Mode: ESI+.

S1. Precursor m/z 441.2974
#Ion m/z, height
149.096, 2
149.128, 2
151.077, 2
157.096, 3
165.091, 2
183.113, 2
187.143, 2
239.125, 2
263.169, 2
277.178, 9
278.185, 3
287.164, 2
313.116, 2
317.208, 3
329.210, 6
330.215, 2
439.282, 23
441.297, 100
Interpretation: Candidate ion formulas, none certain: C24H37N6O2+ 0.08. Small ions: 165.091 C10H13O2+, 149.128 C6H17N2O2+, 149.096 C10H13O+. Retention time: 4.3 min.

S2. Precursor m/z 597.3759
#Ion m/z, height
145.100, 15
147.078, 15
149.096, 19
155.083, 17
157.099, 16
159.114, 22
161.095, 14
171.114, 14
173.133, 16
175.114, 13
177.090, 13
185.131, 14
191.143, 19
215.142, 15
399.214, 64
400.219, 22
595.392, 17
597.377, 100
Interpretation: Small ions: 149.096 C10H13O+. Retention time: 4.8 min.

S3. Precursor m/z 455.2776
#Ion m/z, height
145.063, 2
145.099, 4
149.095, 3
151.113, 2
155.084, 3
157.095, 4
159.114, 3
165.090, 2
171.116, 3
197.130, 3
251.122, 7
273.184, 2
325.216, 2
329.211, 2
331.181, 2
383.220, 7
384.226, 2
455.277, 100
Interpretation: No confident match or formula. Retention time: 3.9 min.

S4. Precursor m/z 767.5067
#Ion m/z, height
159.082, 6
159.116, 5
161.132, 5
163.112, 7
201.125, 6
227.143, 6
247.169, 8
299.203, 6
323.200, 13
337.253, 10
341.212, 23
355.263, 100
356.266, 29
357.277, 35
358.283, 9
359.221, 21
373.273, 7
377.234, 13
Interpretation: No annotation. Retention time: 3.7 min.

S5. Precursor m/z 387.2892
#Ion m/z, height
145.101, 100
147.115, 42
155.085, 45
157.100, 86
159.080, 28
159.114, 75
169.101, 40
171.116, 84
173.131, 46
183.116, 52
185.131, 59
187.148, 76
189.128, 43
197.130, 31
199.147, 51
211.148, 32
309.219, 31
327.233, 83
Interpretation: Likely formula C25H38O3 ([M+H]+, ion C25H39O3+). Retention time: 4.6 min.
Assigned peaks: 155.085 C12H11+ | 159.080 C11H11O+ | 183.116 C14H15+ | 187.148 C14H19+ | 199.147 C15H19+ loss of C10H20O3 | 211.148 C16H19+ loss of C9H20O3 | 309.219 C22H29O+ loss of C3H10O2

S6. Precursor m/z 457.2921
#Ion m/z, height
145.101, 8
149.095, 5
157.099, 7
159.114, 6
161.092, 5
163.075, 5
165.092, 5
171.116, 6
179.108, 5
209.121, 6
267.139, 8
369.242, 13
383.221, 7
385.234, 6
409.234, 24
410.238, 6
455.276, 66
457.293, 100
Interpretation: Best ion formula, uncertain: C26H42NaO5+. Retention time: 3.8 min.

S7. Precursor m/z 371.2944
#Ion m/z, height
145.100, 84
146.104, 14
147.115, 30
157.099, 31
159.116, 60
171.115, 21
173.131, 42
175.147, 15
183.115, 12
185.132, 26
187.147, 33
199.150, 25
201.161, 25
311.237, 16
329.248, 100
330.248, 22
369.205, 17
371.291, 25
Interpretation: Probably FA 22:6 ester of isopropanol, C25H38O2, as [M+H]+. Retention time: 4.5 min.
Assigned peaks: 175.147 C13H19+ loss of C12H20O2 | 187.147 C14H19+ loss of C11H20O2 | 329.248 C22H33O2+ loss of C3H6 | 371.291 precursor

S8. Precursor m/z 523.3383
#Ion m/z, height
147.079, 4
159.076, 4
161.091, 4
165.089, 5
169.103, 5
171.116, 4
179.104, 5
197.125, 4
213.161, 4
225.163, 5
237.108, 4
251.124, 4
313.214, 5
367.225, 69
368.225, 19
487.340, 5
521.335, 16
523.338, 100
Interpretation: Small ions: 161.091 C6H13N2O3+. Retention time: 4.8 min.

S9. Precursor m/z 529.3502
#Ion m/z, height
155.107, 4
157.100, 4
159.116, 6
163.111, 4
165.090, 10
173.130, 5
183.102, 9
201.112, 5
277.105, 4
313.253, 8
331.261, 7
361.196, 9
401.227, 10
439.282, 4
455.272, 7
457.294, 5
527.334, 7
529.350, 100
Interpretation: Candidate ion formulas, none certain: C30H50NaO6+ 0.12. Retention time: 4.5 min.

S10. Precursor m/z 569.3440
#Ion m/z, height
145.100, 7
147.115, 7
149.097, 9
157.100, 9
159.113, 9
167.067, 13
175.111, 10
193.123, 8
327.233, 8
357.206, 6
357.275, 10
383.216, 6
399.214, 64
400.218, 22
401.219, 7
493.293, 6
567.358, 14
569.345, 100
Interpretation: Best ion formula, uncertain: C32H50NaO7+. Retention time: 4.2 min.
Assigned peaks: 167.067 C7H12NaO3+ | 175.111 C12H15O+ | 357.206 C22H29O4+ | 357.275 C22H38NaO2+ | 569.345 precursor

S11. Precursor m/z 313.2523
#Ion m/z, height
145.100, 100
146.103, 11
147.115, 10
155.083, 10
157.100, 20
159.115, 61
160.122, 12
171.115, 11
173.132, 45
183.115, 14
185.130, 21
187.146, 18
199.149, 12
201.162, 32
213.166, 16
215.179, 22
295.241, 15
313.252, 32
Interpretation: Likely formula C22H32O ([M+H]+, ion C22H33O+). Retention time: 3.9 min.
Assigned peaks: 183.115 C14H15+ loss of C8H18O | 201.162 C15H21+ loss of C7H12O | 215.179 C16H23+ loss of C6H10O | 295.241 C22H31+ loss of H2O | 313.252 precursor
Structure candidates for C22H32O [M+H]+, most likely first: CC(=O)C1CCC2C3=CC=C4CC(C)CCC4(C)C3CCC12C, p=0.16 | CCc1c(C)ccc2c1CCC1C2CCC2CC(O)CCC21C, p=0.14 | C=C(C)C1CCC2C3=CC=C4CC(O)CCC4(C)C3CCC12C, p=0.13 | not listed, p=0.57

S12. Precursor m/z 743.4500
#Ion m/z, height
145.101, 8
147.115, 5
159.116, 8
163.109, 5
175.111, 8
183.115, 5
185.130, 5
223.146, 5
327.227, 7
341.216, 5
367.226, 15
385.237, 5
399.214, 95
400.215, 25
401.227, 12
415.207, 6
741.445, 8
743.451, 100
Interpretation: Candidate ion formulas, none certain: C44H64NaO8+ 0.10. Retention time: 4.9 min.

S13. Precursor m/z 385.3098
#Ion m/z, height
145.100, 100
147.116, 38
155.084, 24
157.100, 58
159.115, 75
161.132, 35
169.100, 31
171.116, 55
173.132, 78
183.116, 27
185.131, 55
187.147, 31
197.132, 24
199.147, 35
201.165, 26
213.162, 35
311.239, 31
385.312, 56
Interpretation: Not annotated. Retention time: 4.9 min.

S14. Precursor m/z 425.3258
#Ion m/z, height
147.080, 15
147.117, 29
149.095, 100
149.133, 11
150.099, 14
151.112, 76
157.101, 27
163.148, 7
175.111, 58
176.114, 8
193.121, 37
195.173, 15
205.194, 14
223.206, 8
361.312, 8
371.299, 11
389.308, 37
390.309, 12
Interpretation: Likely formula C25H44O5 ([M+H]+, ion C25H45O5+). Retention time: 4.2 min.
Assigned peaks: 147.080 C10H11O+ | 149.095 C10H13O+ | 149.133 C11H17+ | 151.112 C10H15O+ | 163.148 C12H19+ | 175.111 C12H15O+ | 193.121 C12H17O2+ | 195.173 C13H23O+ | 205.194 C15H25+ | 223.206 C15H27O+

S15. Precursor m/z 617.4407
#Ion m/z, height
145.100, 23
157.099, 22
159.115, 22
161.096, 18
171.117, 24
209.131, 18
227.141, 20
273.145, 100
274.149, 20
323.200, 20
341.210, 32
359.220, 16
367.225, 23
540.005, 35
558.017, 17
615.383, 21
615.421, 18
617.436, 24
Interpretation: Best ion formula, uncertain: C37H61O7+. Retention time: 4.7 min.

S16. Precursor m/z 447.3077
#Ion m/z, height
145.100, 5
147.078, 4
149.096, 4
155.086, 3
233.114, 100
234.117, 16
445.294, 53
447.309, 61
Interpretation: Best ion formula, uncertain: C25H44NaO5+. Retention time: 4.2 min.
Assigned peaks: 147.078 C8H12NaO+ | 149.096 C10H13O+ | 233.114 C12H18NaO3+ | 447.309 precursor

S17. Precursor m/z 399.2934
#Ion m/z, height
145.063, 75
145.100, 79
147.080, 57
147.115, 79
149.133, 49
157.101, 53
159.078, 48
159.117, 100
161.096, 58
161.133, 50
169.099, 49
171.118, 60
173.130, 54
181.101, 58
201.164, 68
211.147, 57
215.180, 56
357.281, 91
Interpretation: Candidate ion formulas, none certain: C23H43O3S+ 0.08. Neutral losses: C2H2O to 357.281. Retention time: 3.7 min.

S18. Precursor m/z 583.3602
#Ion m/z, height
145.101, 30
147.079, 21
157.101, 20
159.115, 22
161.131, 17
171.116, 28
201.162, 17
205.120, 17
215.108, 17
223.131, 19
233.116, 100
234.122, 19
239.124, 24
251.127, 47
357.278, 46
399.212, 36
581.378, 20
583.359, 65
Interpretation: Unassigned. Retention time: 4.6 min.

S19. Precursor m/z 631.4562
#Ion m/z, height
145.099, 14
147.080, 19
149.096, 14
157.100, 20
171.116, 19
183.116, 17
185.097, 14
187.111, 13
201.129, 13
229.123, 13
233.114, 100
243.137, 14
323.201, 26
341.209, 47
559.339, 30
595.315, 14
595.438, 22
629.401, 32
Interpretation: Best ion formula, uncertain: C38H63O7+. Retention time: 4.7 min.

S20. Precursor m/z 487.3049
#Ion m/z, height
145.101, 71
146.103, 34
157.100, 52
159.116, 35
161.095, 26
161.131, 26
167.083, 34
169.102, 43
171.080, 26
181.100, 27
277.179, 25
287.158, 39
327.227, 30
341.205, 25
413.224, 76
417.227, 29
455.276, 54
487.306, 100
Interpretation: Best ion formula, uncertain: C29H43O6+. Retention time: 3.8 min.

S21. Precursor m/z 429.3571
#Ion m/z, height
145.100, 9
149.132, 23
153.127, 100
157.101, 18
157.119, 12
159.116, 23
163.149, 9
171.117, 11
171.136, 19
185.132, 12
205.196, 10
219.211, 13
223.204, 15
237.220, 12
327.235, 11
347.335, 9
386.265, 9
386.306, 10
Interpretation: Best ion formula, uncertain: C25H49O5+. Retention time: 4.6 min.
Assigned peaks: 149.132 C11H17+ | 153.127 C10H17O+ | 223.204 C15H27O+ | 237.220 C16H29O+ loss of C9H20O4

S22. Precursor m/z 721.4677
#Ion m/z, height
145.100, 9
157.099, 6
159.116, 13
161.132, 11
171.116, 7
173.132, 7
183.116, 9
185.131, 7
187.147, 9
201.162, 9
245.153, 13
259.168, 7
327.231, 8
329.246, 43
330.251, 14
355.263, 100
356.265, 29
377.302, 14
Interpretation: Best ion formula, uncertain: C44H65O8+. Retention time: 5.0 min.
Assigned peaks: 183.116 C14H15+ | 187.147 C14H19+ | 201.162 C15H21+ | 245.153 C16H21O2+ | 259.168 C17H23O2+ | 327.231 C22H31O2+ | 329.246 C22H33O2+ | 355.263 C24H35O2+ | 377.302 C24H41O3+

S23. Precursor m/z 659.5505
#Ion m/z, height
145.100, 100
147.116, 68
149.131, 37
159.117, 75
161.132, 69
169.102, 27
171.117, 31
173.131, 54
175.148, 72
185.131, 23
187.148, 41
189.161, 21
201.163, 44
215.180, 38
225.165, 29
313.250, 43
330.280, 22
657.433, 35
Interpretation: A weak lead: FA 22:5 amide, C22H35NO, [2M+H]+. This ion alone may not settle the call. Retention time: 3.9 min.
Assigned peaks: 149.131 C11H17+ | 175.148 C13H19+ | 187.148 C14H19+ | 201.163 C15H21+ | 313.250 C22H33O+

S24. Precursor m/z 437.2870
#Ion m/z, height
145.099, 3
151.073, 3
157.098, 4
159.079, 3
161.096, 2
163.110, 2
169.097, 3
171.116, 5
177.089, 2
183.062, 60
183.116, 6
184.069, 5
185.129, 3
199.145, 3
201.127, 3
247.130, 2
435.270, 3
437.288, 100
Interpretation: Candidate ion formulas, none certain: C23H42NaO6+ 0.09. Retention time: 4.0 min.

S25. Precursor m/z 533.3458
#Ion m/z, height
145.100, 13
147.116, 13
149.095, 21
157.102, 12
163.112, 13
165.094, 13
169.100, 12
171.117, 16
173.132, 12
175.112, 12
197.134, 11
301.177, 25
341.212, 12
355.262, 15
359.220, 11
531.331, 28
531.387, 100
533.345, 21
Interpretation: Not annotated. Retention time: 3.8 min.

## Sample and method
MS platform: maXis
Method: LC-MS/MS, maXis Q-ToF, positive mode
Material: synthetic acyl ester mixture with fatty acid C22:5
Run type: standard
Data set: Synthetic mixtures of acyl esters
Accession: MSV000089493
